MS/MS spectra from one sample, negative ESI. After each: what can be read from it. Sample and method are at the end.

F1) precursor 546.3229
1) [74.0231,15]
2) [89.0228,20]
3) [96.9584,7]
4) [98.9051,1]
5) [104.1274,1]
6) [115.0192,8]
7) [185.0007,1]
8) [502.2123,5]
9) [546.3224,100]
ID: By mass alone: 89.0228 C3H5O3-, 74.0231 C2H4NO2-. Retention time: 293 s. CE 30.

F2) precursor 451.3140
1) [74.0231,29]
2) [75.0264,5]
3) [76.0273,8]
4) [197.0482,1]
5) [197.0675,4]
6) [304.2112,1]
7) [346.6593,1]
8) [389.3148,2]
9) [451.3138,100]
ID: By mass alone: 74.0231 C2H4NO2-. Ranked ion formulas (unconfirmed): C25H43N2O5-, score 0.15. Retention time: 289 s. CE 30.

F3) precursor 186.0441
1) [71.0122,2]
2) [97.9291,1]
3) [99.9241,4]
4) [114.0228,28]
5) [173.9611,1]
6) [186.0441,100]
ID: Ranked ion formulas (unconfirmed): C7H9ClN3O-, score 0.10. Retention time: 307 s. CE 30.

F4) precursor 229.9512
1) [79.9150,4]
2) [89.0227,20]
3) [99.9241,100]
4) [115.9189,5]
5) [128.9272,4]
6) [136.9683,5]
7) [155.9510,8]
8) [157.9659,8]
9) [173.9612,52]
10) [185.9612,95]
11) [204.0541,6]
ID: Reads as inorganic or metal-containing ion. Estimated probability 0.80. Retention time: 323 s. CE 30.

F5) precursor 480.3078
1) [78.9574,4] O3P-
2) [168.0415,2]
3) [224.0681,10]
4) [242.0789,2]
5) [255.2317,100] C16H31O2-
6) [480.3078,15] precursor
ID: C23H47NO7P-; most likely C23H48NO7P as [M-H]-. No structure assigned. Class: Glycerophospholipids. Estimated probability 0.99. Retention time: 337 s. CE 30.
Structure candidates for C23H48NO7P [M-H]-, most likely first: CCCCCCCCCCCCCCCC(=O)OCC(O)COP(=O)(O)OCCN(C)C 0.30 | something else 0.70

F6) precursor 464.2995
1) [74.0231,39] C2H4NO2-
2) [74.9915,1]
3) [145.8497,1]
4) [402.3016,1]
5) [464.2999,100] precursor
ID: Likely glycocholic acid, CC(CCC(=O)NCC(=O)O)C1CCC2C3C(O)CC4CC(O)CCC4(C)C3CC(O)C12C or a close isomer (C26H43NO6, [M-H]-). Estimated probability 0.78. Retention time: 333 s. CE 30.
Structure candidates for C26H43NO6 [M-H]-, most likely first: CC(CCC(=O)NCC(=O)O)C1CCC2C3C(O)CC4CC(O)CCC4(C)C3CC(C)C12O 0.30 | CC(CCC(=O)NCC(=O)O)C1CCC2C3CC(O)C4C(O)CCCC4(C)C3CC(O)C12C 0.08 | CC(CCC(=O)NCC(=O)O)C1CCC2C3CC(O)C4CC(O)CCC4(C)C3CC(O)C12C 0.06 | glycocholic acid, CC(CCC(=O)NCC(=O)O)C1CCC2C3C(O)CC4CC(O)CCC4(C)C3CC(O)C12C 0.04 | something else 0.52

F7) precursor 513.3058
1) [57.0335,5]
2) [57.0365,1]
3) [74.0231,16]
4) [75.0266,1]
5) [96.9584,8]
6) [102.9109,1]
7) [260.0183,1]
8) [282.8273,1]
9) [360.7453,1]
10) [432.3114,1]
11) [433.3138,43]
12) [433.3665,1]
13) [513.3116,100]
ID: By mass alone: 74.0231 C2H4NO2-, 57.0335 C3H5O-. The spectrum may be mixed. Retention time: 321 s. CE 30.

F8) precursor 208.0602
1) [134.0594,10] C8H8NO- (C2H2O3 lost)
2) [164.0702,100] C9H10NO2- (CO2 lost)
3) [208.0601,33] precursor
ID: C10H10NO4-; most likely C10H11NO4 as [M-H]-. No structure assigned. Estimated probability 0.88. Retention time: 306 s. CE 30.

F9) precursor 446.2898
1) [74.0231,36] C2H4NO2-
2) [75.0509,1]
3) [98.9654,1]
4) [286.3071,1]
5) [446.2894,100] precursor
ID: Best ion formula, uncertain: C26H40NO5-. Class: Steroids and steroid derivatives. Estimated probability 0.64. Retention time: 297 s. CE 30.
Structure candidates for C26H41NO5 [M-H]-, most likely first: 7-oxo-glycolithocholate, CC(CCC(=O)NCC(=O)O)C1CCC2C3C(=O)CC4CC(O)CCC4(C)C3CCC12C 0.30 | CC(CCC(=O)NCC(=O)O)C1CCC2C3CCC4CC(O)CCC4(C)C3CC(=O)C12C (in silico) 0.03 | something else 0.67

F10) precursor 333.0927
1) [89.0228,100] C3H5O3-
2) [92.0126,3]
3) [110.0234,4]
4) [137.8863,3]
5) [205.8176,3]
6) [243.0611,13] C9H11N2O6- (C3H6O3 lost)
7) [308.3185,4]
ID: C12H17N2O9-; most likely C12H18N2O9 as [M-H]-. No structure assigned. Estimated probability 0.81. Retention time: 307 s. CE 30.

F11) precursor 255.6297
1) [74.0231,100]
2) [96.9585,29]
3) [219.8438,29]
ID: Reads as multiply charged ion. This ion alone may not settle the call. Estimated probability 0.90. Retention time: 317 s. CE 30.

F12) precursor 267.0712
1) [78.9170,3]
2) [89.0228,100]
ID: By mass alone: 89.0228 C3H5O3-. Ranked ion formulas (unconfirmed): C10H11N4O5-, score 0.13. Retention time: 276 s. CE 30.

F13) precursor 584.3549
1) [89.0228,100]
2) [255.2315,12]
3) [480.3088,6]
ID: Ranked ion formulas (unconfirmed): C27H55NO10P-, score 0.73; C34H50NO7-, score 0.09. If C27H55NO10P-: fragment formulas: 255.2315 C16H31O2-, 89.0228 C3H5O3-. Retention time: 338 s. CE 30.

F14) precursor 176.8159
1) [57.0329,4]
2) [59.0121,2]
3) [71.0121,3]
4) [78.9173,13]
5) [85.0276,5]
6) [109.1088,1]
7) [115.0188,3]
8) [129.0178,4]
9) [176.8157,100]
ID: No annotation. Retention time: 279 s. CE 30.

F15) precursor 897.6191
1) [74.0231,11] C2H4NO2-
2) [448.3049,100]
ID: Best ion formula, uncertain: C52H85N2O10-. Estimated probability 0.76. Retention time: 290 s. CE 30.

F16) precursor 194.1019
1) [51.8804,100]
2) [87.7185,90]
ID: Best ion formula, uncertain: C7H16NO5-. This scan alone may not settle the call. Some main peaks are unassigned, so the spectrum may be mixed. Retention time: 321 s. CE 30.

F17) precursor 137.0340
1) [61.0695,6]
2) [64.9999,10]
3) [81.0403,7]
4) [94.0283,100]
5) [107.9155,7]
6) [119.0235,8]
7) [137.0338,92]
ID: Mass differences fit HNCO to 94.0283. Ranked ion formulas (unconfirmed): C6H5N2O2-, score 0.88. Retention time: 280 s. CE 30.

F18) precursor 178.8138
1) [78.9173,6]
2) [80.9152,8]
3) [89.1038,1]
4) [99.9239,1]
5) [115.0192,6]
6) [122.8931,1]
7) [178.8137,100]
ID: Reads as inorganic or metal-containing ion. Estimated probability 0.80. Retention time: 278 s. CE 30.

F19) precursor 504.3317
1) [56.0363,2]
2) [56.0393,2]
3) [74.0231,12] C2H4NO2-
4) [233.1590,1]
5) [311.1850,1] C17H27O5-
6) [414.4979,1]
7) [504.3313,100] precursor
ID: Best ion formula, uncertain: C29H46NO6-. Estimated probability 0.64. Retention time: 324 s. CE 30.

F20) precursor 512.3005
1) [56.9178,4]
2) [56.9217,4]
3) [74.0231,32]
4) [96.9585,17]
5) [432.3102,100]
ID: By mass alone: 74.0231 C2H4NO2-. Ranked ion formulas (unconfirmed): C27H46NO6S-, score 0.27. The spectrum may be mixed. Retention time: 321 s. CE 30.

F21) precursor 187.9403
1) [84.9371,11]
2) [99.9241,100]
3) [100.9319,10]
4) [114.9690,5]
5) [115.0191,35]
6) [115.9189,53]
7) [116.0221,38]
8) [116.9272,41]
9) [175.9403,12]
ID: Reads as inorganic or metal-containing ion. Estimated probability 0.80. Retention time: 286 s. CE 30.

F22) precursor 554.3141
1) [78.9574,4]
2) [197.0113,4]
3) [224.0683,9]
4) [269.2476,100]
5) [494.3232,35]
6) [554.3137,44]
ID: Ranked ion formulas (unconfirmed): C29H50NO5P2-, score 0.27. The spectrum may be mixed. Retention time: 336 s. CE 30.

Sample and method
Species: Homo sapiens
Mass spectrometer: Thermo Q Exactive Plus Orbitrap
Sample metadata: time: time point 17; material: jejunum lumen supernatant; method: HILIC, negative mode; factor: Time point 17
Data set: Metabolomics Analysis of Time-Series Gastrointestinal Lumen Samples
